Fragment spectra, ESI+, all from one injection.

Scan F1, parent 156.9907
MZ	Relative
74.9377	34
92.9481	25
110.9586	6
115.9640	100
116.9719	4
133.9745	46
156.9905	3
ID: Likely inorganic or metal-containing ion. Retention time: 0.3 min.

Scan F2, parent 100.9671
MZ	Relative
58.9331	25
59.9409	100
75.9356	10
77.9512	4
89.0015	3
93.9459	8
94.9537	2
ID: Likely inorganic or metal-containing ion. Retention time: 0.3 min.

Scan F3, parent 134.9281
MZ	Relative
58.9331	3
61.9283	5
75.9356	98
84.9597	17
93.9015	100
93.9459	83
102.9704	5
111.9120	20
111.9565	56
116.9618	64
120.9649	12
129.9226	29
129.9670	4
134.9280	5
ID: Likely inorganic or metal-containing ion. Retention time: 0.3 min.

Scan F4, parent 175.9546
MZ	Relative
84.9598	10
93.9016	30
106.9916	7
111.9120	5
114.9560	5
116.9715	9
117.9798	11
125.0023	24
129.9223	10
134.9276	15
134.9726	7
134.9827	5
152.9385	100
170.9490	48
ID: Likely inorganic or metal-containing ion. Retention time: 0.3 min.

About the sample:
Instrument: Q Exactive
Study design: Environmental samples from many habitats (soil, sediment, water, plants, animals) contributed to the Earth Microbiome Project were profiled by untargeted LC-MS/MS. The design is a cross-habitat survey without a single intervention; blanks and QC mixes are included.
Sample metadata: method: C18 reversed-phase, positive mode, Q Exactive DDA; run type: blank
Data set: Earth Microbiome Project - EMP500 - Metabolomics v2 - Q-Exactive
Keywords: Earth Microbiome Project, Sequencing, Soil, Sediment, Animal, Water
